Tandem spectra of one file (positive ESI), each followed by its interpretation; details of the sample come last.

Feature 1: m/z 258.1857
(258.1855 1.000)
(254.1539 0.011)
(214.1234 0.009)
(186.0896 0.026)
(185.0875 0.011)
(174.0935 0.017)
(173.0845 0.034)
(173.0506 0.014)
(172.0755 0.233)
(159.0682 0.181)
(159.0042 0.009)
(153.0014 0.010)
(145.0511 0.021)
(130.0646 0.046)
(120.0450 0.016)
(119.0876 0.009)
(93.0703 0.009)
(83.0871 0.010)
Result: [M+H]+ of C17H23NO; best candidate, uncertain: 2-n-octyl-4-hydroxyquinoline, CCCCCCCCc1cc(=O)c2ccccc2[nH]1. Class: Quinolines and derivatives. RT 3.8 min.
Ranked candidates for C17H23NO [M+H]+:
2-n-octyl-4-hydroxyquinoline, CCCCCCCCc1cc(=O)c2ccccc2[nH]1, p=58%
2-(6-methylheptyl)-1H-quinolin-4-one, CC(C)CCCCCc1cc(=O)c2ccccc2[nH]1, p=5%
2-(4-methylheptyl)-1H-quinolin-4-one, CCCC(C)CCCc1cc(=O)c2ccccc2[nH]1, p=4%
something else, p=33%
Annotated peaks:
120.0450: C7H6NO+
130.0646: C9H8N+
159.0682: C10H9NO+•
172.0755: C11H10NO+ loss of C6H14
173.0845: C11H11NO+•
258.1855: C17H24NO+ (precursor)

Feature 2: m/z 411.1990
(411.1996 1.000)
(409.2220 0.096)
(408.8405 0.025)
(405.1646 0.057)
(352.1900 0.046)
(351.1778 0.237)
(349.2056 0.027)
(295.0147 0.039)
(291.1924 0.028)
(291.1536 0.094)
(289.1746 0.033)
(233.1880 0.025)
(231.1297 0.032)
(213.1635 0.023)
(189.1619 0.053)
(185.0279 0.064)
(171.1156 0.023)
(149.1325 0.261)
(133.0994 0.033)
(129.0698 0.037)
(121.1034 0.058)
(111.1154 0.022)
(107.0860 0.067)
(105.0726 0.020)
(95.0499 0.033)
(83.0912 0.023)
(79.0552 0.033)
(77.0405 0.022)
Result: Tentative composition C19H32NaO8+. RT 3.7 min.
Annotated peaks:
79.0552: C6H7+
95.0499: C6H7O+
107.0860: C8H11+
129.0698: C10H9+
149.1325: C11H17+
185.0279: C4H9O8+
213.1635: C16H21+
233.1880: C14H26NaO+
291.1924: C16H28NaO3+
351.1778: C17H28NaO6+ loss of C2H4O2
352.1900: C19H28O6+•
411.1996: C19H32NaO8+ (precursor)

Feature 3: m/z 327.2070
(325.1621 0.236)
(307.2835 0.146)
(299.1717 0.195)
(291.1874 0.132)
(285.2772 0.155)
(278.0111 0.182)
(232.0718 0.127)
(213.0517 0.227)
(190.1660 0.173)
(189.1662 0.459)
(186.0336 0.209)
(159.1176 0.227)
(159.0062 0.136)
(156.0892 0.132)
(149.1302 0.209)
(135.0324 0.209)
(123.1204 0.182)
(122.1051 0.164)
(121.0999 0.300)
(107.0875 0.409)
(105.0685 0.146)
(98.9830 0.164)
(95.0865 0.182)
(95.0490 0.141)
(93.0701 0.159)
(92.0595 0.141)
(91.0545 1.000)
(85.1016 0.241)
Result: Tentative composition C20H27N2O2+. RT 3.9 min.

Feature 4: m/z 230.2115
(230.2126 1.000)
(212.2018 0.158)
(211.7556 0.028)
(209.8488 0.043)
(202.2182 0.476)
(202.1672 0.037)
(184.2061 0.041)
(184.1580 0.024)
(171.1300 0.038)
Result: The ion is C13H28NO2+. A better scan would help confirm this. RT 3.8 min.

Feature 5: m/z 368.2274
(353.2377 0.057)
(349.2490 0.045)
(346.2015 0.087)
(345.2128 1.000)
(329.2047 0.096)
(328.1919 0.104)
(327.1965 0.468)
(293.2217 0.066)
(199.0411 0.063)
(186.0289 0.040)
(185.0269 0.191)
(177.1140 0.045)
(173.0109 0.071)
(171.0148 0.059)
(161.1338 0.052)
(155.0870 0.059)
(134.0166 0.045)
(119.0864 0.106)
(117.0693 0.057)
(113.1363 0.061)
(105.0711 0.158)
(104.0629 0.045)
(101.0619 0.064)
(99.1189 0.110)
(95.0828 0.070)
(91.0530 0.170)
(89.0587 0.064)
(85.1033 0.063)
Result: Fragments with one fitting formula: 119.0864 C9H11+, 117.0693 C9H9+, 89.0587 C4H9O2+. RT 3.9 min.

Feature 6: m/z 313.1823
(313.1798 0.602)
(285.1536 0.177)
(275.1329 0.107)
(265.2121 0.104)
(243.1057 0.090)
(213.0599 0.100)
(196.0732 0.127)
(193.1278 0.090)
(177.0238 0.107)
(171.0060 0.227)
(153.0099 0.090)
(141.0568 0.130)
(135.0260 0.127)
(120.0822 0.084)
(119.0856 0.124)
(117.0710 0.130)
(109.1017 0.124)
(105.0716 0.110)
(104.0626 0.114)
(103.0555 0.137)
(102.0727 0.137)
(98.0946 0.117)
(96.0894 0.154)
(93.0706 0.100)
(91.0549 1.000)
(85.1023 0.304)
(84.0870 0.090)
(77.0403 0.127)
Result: Tentative composition C20H25O3+. A better scan would help confirm this. RT 3.7 min.

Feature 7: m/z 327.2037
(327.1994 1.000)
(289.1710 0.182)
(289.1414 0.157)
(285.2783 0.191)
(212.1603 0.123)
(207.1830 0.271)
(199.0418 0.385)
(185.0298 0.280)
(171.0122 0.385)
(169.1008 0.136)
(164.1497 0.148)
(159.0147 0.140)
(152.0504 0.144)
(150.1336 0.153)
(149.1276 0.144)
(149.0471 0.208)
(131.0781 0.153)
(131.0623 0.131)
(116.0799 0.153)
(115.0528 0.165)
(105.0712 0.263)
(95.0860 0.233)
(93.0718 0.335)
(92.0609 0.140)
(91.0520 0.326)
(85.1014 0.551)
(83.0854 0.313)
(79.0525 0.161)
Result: Fragments with one fitting formula: 149.1276 C6H17N2O2+, 95.0860 C7H11+, 85.1014 C6H13+, 83.0854 C6H11+. RT 3.9 min.

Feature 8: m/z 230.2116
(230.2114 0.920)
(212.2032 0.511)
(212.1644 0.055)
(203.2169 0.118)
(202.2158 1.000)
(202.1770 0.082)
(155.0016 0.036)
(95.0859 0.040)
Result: C13H28NO2+; most likely C13H27NO2 as [M+H]+. No structure assigned. A better scan would help confirm this. RT 3.8 min.
Annotated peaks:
95.0859: C7H11+
202.2158: C12H28NO+ loss of CO
230.2114: C13H28NO2+ (precursor)

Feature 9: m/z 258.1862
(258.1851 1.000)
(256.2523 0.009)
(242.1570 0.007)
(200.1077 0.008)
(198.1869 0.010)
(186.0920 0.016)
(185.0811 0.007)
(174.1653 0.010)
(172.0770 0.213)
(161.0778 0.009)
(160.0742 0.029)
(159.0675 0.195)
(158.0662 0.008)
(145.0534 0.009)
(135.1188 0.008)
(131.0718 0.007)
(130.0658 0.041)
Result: Tentative composition C17H24NO+. A better scan would help confirm this. RT 3.8 min.

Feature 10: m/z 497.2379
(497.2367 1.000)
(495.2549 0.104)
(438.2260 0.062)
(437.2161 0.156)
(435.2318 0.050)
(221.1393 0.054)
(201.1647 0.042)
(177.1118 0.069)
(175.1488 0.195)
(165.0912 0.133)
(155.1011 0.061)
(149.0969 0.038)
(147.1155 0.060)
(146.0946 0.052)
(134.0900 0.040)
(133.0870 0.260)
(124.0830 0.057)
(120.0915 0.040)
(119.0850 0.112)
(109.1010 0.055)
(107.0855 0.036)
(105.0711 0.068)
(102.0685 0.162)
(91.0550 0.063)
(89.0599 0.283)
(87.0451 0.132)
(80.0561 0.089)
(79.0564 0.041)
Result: Tentative composition C23H38NaO10+. A better scan would help confirm this. RT 3.8 min.
Annotated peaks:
89.0599: C4H9O2+
91.0550: C7H7+
107.0855: C8H11+
109.1010: C8H13+
119.0850: C9H11+
149.0969: C10H13O+
165.0912: C10H13O2+
175.1488: C13H19+
177.1118: C8H17O4+
201.1647: C15H21+
221.1393: C10H21O5+
438.2260: C23H34O8+•
497.2367: C23H38NaO10+ (precursor)

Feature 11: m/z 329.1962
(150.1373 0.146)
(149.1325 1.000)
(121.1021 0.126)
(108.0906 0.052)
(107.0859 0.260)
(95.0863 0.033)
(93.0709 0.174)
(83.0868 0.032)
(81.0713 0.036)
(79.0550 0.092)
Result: C17H29O6+; most likely C17H28O6 as [M+H]+. No structure assigned. A better scan would help confirm this. RT 3.7 min.
Annotated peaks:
79.0550: C6H7+
107.0859: C8H11+
121.1021: C9H13+
149.1325: C11H17+

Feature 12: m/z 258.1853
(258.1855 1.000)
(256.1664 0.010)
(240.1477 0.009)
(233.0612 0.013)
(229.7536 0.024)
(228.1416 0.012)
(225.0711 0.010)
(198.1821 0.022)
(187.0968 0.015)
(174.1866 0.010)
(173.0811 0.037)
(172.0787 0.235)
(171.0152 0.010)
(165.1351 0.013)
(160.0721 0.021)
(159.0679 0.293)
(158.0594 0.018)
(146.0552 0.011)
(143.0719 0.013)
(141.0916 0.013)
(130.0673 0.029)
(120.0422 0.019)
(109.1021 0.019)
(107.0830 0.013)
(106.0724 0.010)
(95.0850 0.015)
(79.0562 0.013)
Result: The ion is C17H24NO+. A better scan would help confirm this. RT 3.8 min.

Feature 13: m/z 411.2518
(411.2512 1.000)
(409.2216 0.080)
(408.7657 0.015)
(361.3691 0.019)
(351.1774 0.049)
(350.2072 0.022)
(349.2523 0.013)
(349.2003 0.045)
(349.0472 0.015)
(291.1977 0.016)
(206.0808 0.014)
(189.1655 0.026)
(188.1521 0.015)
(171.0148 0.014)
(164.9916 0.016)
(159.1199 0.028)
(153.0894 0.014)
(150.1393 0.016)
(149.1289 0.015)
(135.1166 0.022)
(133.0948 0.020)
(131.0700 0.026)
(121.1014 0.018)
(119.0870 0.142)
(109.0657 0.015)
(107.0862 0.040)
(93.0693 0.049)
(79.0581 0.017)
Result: Tentative composition C24H36NaO4+. A better scan would help confirm this. RT 3.8 min.

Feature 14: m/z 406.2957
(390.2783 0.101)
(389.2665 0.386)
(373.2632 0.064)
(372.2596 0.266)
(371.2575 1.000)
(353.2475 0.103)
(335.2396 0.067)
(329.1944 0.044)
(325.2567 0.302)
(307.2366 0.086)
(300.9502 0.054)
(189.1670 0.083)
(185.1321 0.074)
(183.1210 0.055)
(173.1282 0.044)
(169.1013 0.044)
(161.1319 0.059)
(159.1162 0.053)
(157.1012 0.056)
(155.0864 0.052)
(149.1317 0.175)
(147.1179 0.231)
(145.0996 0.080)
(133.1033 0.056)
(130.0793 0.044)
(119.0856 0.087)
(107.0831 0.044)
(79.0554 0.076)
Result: The ion is C24H40NO4+. A better scan would help confirm this. RT 3.7 min.
Ranked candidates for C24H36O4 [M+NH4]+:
3,12-Diketocholanic acid, CC(CCC(=O)O)C1CCC2C3CCC4CC(=O)CCC4(C)C3CC(=O)C12C, p=23%
3,6-Diketocholanic acid, CC(CCC(=O)O)C1CCC2C3CC(=O)C4CC(=O)CCC4(C)C3CCC12C, p=3%
something else, p=74%
Annotated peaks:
119.0856: C9H11+
149.1317: C11H17+
155.0864: C12H11+
157.1012: C12H13+
159.1162: C12H15+
161.1319: C12H17+
169.1013: C13H13+
185.1321: C14H17+
353.2475: C24H33O2+ loss of 2 H2O + NH3
371.2575: C24H35O3+ loss of H2O + NH3
389.2665: C24H37O4+ loss of NH3
390.2783: C24H38O4+•

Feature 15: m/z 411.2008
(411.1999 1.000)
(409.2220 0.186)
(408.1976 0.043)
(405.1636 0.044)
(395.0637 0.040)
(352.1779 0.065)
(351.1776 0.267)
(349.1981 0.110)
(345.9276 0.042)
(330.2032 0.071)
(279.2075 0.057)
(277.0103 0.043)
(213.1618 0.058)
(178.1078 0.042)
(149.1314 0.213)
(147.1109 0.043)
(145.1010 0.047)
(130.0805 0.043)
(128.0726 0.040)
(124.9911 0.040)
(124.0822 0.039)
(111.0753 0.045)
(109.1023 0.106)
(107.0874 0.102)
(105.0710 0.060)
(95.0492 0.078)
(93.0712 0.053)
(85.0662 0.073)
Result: The ion is C19H32NaO8+. A better scan would help confirm this. RT 3.7 min.

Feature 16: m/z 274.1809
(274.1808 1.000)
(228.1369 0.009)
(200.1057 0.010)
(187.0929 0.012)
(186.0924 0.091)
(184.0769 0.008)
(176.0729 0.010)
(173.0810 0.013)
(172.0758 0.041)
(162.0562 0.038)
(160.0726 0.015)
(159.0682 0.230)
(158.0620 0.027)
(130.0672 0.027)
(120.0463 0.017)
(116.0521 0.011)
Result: Formula candidates: C17H24NO2+ (41% of fragment height). The first would be C17H23NO2 as [M+H]+. Assuming C17H24NO2+: assigned ions: 228.1369 C15H18NO+, 200.1057 C13H14NO+, 186.0924 C12H12NO+, 172.0758 C11H10NO+. RT 3.9 min.

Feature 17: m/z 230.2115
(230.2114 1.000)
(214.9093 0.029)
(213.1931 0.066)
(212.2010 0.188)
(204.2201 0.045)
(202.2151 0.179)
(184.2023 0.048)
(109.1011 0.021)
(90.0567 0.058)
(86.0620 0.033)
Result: C13H28NO2+; most likely C13H27NO2 as [M+H]+. No structure assigned. A better scan would help confirm this. RT 3.8 min.
Annotated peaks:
109.1011: C8H13+
202.2151: C12H28NO+ loss of CO
212.2010: C13H26NO+ loss of H2O
230.2114: C13H28NO2+ (precursor)

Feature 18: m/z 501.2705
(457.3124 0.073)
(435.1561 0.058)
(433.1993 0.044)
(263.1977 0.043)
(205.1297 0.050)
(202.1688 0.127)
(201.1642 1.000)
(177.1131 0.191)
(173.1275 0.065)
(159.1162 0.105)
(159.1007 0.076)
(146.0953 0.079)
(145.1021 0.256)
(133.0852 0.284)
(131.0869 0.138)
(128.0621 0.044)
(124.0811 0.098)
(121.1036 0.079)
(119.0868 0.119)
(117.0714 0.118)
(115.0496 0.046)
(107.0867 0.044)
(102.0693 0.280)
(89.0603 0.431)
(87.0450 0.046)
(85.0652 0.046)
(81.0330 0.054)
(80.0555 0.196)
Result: Tentative composition C25H41O10+. A better scan would help confirm this. RT 4.0 min.
Annotated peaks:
81.0330: C5H5O+
85.0652: C5H9O+
87.0450: C4H7O2+
89.0603: C4H9O2+
133.0852: C6H13O3+
145.1021: C11H13+
159.1007: C8H15O3+
159.1162: C12H15+
177.1131: C8H17O4+
201.1642: C15H21+

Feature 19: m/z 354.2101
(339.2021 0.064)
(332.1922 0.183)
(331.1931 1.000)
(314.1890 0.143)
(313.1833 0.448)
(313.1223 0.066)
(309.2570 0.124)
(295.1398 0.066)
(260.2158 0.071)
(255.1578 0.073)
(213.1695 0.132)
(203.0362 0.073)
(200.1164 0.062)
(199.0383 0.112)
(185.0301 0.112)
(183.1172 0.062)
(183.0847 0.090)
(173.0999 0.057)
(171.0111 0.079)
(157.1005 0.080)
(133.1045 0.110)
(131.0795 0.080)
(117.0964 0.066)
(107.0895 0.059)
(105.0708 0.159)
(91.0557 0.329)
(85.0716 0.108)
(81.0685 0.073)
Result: Fragments with one fitting formula: 105.0708 C8H9+. RT 3.7 min.

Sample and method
Organism or sample type: Homo sapiens
Acquired on: maXis
This injection: material: feces (swab extract); extract: 90% ethanol; method: RP C18 LC-MS/MS positive, maXis qTOF
Title: AMG 500 antibiotics 09222016
Keywords: Fecal, American Gut, antibiotic
